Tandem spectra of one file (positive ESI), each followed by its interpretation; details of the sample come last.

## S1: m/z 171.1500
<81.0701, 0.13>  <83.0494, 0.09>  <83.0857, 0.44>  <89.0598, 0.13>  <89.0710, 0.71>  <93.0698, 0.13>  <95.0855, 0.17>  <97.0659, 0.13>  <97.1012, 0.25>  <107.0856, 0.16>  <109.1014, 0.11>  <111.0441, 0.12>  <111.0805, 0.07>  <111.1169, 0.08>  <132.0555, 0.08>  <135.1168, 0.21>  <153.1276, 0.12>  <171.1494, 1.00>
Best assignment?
C9H19N2O+; most likely C9H18N2O as [M+H]+. No structure assigned. Estimated probability 0.88. RT = 17 s.
Annotated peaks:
171.1494 precursor
111.1169 C8H15+ (CH4N2O lost)
111.0805 C7H11O+ (C2H8N2 lost)
109.1014 C8H13+ (CH6N2O lost)
107.0856 C8H11+ (CH8N2O lost)
97.1012 C7H13+ (C2H6N2O lost)
97.0659 C6H9O+ (C3H10N2 lost)
95.0855 C7H11+ (C2H8N2O lost)
93.0698 C7H9+ (C2H10N2O lost)
89.0710 C3H9N2O+ (C6H10 lost)
83.0857 C6H11+ (C3H8N2O lost)
83.0494 C5H7O+ (C4H12N2 lost)
81.0701 C6H9+ (C3H10N2O lost)

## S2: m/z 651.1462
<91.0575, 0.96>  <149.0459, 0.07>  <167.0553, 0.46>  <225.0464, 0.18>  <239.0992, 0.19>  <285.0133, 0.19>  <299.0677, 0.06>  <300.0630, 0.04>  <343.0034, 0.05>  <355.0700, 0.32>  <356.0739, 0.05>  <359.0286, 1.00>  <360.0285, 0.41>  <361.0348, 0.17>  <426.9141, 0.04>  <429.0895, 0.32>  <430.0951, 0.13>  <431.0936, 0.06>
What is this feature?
Likely siloxane background ion. Estimated probability 0.95. RT = 19 s

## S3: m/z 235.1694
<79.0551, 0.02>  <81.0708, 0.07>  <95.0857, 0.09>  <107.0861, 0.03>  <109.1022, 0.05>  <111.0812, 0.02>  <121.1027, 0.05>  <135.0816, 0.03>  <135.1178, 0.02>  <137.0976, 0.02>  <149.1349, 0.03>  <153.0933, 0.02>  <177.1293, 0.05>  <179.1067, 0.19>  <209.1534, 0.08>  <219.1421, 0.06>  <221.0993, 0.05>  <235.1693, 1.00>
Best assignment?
Ion formula probably C15H23O2+. Estimated probability 0.86. RT = 18 s.
Ranked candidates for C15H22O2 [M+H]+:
Polygodial, CC1(C)CCCC2(C)C(C=O)C(C=O)=CCC12 0.25
octan-3-yl benzoate, CCCCCC(CC)OC(=O)c1ccccc1 0.03
not listed 0.72
Annotated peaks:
235.1693 precursor
209.1534 C13H21O2+ (C2H2 lost)
179.1067 C11H15O2+ (C4H8 lost)
177.1293 C12H17O+ (C3H6O lost)
137.0976 C9H13O+ (C6H10O lost)
135.1178 C10H15+
135.0816 C9H11O+
121.1027 C9H13+
111.0812 C7H11O+
109.1022 C8H13+
107.0861 C8H11+
95.0857 C7H11+
81.0708 C6H9+
79.0551 C6H7+

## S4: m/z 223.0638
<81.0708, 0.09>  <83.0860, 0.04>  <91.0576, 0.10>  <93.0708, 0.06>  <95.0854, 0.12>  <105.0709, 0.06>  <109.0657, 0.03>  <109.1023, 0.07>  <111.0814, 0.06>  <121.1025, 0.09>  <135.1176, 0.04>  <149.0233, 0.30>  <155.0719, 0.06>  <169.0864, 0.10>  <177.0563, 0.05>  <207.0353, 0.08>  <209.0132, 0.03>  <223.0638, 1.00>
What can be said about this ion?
Small ions: 93.0708 C7H9+, 83.0860 C6H11+, 81.0708 C6H9+. No confident formula. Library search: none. RT = 20 s

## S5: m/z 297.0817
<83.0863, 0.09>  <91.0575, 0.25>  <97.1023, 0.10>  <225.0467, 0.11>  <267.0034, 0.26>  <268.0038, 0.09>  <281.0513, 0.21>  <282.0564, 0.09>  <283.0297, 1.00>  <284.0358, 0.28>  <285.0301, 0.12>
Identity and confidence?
Small ions: 97.1023 C7H13+, 83.0863 C6H11+. No confident formula. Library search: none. RT = 22 s

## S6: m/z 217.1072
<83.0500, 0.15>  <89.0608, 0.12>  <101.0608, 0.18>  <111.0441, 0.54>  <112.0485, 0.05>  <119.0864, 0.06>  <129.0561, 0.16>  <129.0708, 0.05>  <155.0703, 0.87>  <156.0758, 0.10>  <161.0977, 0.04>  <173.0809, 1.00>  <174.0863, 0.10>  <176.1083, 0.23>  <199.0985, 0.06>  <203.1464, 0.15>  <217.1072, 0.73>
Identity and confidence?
Likely Azimexon, CC(C)(N1CC1C#N)N1CC1C(N)=O or a close isomer (C9H14N4O, [M+Na]+). Class: Carboxylic acids and derivatives. Estimated probability 0.78. RT = 13 s.
Ranked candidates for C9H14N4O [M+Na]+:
Azimexon, CC(C)(N1CC1C#N)N1CC1C(N)=O 0.37
not listed 0.63
Annotated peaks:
217.1072 precursor
83.0500 C5H7O+

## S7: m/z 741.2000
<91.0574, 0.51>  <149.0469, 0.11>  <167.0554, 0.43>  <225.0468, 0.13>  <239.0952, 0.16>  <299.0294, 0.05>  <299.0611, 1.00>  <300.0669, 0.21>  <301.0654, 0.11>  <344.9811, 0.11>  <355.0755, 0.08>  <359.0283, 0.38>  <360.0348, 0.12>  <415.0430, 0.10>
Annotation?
Likely siloxane background ion. Estimated probability 0.95. RT = 18 s

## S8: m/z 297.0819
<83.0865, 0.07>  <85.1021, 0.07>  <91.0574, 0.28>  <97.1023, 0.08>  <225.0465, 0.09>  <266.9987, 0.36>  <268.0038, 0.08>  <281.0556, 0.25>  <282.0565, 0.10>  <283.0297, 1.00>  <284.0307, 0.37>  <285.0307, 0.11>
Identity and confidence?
Small ions: 97.1023 C7H13+, 85.1021 C6H13+, 83.0865 C6H11+. No confident formula. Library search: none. RT = 16 s

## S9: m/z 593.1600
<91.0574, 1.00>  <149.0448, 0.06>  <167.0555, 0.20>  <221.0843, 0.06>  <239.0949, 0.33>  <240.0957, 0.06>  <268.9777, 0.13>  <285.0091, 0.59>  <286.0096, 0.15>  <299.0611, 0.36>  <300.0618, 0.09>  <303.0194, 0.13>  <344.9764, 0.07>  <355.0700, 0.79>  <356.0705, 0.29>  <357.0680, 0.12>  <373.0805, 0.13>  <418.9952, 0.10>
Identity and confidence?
Likely siloxane background ion. Estimated probability 0.95. RT = 20 s

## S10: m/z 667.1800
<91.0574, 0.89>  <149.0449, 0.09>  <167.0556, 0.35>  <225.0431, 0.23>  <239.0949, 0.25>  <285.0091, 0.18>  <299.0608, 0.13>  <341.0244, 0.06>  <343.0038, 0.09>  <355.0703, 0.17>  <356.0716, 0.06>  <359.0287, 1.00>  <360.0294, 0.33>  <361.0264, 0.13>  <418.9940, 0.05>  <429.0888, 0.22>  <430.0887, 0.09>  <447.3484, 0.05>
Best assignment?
Likely siloxane background ion. Estimated probability 0.95. RT = 15 s

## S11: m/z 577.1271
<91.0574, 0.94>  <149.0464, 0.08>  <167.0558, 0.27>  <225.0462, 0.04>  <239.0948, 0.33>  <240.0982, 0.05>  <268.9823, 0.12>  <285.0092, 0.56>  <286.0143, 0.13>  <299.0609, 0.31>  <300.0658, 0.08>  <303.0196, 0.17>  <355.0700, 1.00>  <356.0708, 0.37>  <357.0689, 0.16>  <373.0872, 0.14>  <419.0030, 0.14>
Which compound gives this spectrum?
Likely siloxane background ion. Estimated probability 0.95. RT = 17 s

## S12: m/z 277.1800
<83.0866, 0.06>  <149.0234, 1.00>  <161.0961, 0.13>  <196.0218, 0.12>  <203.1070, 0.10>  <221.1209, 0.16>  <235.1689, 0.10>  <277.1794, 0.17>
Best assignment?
C17H25O3+; most likely C17H24O3 as [M+H]+. No structure assigned. Estimated probability 0.81. RT = 21 s.
Annotated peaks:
277.1794 precursor
235.1689 C15H23O2+ (C2H2O lost)
203.1070 C13H15O2+ (C4H10O lost)
161.0961 C11H13O+
149.0234 C8H5O3+
83.0866 C6H11+

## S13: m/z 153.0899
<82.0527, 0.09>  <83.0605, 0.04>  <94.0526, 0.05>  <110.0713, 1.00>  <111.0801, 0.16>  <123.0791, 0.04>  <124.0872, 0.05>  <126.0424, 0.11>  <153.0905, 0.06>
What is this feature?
Ion formula probably C9H13O2+. A better scan would help confirm this. Estimated probability 0.73. RT = 22 s.
Ranked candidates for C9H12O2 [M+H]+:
3,5-Dimethoxytoluene, COc1cc(C)cc(OC)c1 0.11
Trimethylhydroquinone, Cc1cc(O)c(C)c(C)c1O 0.04
4-methyl-2-propylcyclopent-4-ene-1,3-dione, CCCC1C(=O)C=C(C)C1=O 0.04
1-(5-methoxycyclohexa-1,4-dien-1-yl)ethanone, COC1=CCC=C(C(C)=O)C1 0.03
not listed 0.78
Annotated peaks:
153.0905 precursor
123.0791 C8H11O+ (CH2O lost)
111.0801 C7H11O+ (C2H2O lost)

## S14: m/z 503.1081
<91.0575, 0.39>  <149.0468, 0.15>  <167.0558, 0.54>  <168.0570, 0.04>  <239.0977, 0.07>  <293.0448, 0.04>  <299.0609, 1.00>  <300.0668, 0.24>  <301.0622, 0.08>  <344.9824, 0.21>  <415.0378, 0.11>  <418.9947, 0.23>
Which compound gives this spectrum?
Likely siloxane background ion. Estimated probability 0.95. RT = 13 s

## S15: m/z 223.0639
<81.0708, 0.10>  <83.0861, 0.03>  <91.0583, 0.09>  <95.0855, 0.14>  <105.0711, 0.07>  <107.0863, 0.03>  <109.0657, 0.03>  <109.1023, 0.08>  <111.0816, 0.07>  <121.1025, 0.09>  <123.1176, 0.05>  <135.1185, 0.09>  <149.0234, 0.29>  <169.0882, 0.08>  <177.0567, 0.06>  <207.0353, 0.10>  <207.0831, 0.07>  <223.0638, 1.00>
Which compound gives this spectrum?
Losses from the precursor: CH2O2 to 177.0567. Small ions: 107.0863 C8H11+, 83.0861 C6H11+, 81.0708 C6H9+. No confident formula. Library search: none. RT = 14 s

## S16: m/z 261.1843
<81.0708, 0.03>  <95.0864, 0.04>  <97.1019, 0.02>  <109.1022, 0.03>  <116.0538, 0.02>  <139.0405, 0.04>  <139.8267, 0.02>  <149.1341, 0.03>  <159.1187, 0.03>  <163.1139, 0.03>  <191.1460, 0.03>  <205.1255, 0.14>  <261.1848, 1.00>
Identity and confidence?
Ion formula probably C17H25O2+. A better scan would help confirm this. RT = 15 s

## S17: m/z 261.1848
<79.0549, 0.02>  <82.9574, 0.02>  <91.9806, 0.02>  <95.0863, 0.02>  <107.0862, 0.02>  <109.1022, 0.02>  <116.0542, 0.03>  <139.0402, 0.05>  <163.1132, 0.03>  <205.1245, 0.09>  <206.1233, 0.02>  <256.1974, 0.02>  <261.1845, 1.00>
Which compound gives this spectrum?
Ion formula probably C17H25O2+. A better scan would help confirm this. Estimated probability 0.74. RT = 22 s.
Annotated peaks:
261.1845 precursor
205.1245 C13H17O2+ (C4H8 lost)
163.1132 C11H15O+ (C6H10O lost)
109.1022 C8H13+
107.0862 C8H11+
95.0863 C7H11+
79.0549 C6H7+

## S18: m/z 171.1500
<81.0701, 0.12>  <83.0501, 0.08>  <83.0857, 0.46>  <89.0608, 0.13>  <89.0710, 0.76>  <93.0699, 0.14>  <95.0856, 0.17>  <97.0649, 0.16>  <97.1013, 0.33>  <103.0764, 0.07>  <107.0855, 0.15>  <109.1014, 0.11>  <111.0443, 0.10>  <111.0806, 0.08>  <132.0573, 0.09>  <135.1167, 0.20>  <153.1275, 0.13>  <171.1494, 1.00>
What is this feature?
C9H19N2O+; most likely C9H18N2O as [M+H]+. No structure assigned. Estimated probability 0.88. RT = 23 s.
Annotated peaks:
171.1494 precursor
111.0806 C7H11O+ (C2H8N2 lost)
109.1014 C8H13+ (CH6N2O lost)
107.0855 C8H11+ (CH8N2O lost)
97.1013 C7H13+ (C2H6N2O lost)
97.0649 C6H9O+ (C3H10N2 lost)
95.0856 C7H11+ (C2H8N2O lost)
93.0699 C7H9+ (C2H10N2O lost)
89.0710 C3H9N2O+ (C6H10 lost)
83.0857 C6H11+ (C3H8N2O lost)
83.0501 C5H7O+ (C4H12N2 lost)
81.0701 C6H9+ (C3H10N2O lost)

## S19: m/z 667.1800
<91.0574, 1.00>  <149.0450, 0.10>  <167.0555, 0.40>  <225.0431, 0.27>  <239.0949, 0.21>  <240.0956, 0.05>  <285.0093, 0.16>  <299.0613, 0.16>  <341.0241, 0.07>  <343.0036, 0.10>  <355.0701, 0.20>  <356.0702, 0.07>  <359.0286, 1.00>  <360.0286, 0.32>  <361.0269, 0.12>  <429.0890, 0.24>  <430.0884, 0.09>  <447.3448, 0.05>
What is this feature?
Likely siloxane background ion. Estimated probability 0.95. RT = 20 s

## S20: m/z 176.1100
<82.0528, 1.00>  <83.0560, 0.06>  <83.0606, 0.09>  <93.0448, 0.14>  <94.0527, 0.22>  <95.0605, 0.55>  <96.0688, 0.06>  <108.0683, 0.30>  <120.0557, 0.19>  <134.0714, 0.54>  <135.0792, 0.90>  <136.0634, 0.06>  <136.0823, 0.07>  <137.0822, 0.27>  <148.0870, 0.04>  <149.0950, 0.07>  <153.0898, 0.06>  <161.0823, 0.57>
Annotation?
C11H14NO+; most likely C11H13NO as [M+H]+. No structure assigned. RT = 14 s

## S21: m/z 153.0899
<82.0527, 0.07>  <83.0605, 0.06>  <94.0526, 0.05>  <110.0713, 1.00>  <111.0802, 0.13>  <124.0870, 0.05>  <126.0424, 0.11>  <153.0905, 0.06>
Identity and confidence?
Ion formula probably C9H13O2+. A better scan would help confirm this. Estimated probability 0.79. RT = 16 s.
Ranked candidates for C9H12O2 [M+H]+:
3,5-Dimethoxytoluene, COc1cc(C)cc(OC)c1 0.13
Trimethylhydroquinone, Cc1cc(O)c(C)c(C)c1O 0.05
4-methyl-2-propylcyclopent-4-ene-1,3-dione, CCCC1C(=O)C=C(C)C1=O 0.05
1-(5-methoxycyclohexa-1,4-dien-1-yl)ethanone, COC1=CCC=C(C(C)=O)C1 0.04
not listed 0.73
Annotated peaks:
153.0905 precursor
111.0802 C7H11O+ (C2H2O lost)

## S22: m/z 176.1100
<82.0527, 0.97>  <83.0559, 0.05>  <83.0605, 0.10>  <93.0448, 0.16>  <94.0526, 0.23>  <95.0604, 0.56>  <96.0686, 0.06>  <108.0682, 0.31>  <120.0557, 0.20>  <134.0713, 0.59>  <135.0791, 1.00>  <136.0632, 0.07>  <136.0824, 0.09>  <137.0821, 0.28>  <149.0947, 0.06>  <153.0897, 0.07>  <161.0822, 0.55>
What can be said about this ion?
C11H14NO+; most likely C11H13NO as [M+H]+. No structure assigned. RT = 19 s

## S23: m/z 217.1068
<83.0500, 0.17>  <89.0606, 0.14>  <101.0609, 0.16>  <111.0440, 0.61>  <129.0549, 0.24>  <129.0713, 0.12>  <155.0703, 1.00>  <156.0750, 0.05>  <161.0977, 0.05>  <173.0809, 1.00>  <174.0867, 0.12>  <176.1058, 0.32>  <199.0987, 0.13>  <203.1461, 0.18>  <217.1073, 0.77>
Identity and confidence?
Likely Azimexon, CC(C)(N1CC1C#N)N1CC1C(N)=O or a close isomer (C9H14N4O, [M+Na]+). Class: Carboxylic acids and derivatives. Estimated probability 0.78. RT = 19 s.
Ranked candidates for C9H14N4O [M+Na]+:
Azimexon, CC(C)(N1CC1C#N)N1CC1C(N)=O 0.37
not listed 0.63
Annotated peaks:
217.1073 precursor
83.0500 C5H7O+

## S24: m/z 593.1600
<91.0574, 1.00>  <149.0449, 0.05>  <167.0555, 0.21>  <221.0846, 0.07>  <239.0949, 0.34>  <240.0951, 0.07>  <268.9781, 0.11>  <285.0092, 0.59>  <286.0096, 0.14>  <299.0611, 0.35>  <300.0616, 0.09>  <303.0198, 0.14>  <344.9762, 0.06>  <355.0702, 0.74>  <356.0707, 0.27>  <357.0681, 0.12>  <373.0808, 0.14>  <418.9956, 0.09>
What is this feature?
Likely siloxane background ion. Estimated probability 0.95. RT = 14 s

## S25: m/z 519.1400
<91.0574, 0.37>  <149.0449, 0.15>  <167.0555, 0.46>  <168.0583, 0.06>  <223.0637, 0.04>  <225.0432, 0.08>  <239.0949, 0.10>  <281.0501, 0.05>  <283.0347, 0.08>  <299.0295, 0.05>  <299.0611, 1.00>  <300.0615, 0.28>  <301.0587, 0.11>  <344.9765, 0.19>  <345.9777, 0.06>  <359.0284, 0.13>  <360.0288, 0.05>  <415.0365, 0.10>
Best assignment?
Likely siloxane background ion. Estimated probability 0.95. RT = 20 s

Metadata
MS platform: Q Exactive
Run type: blank
Project: hair follicles propimycin detection
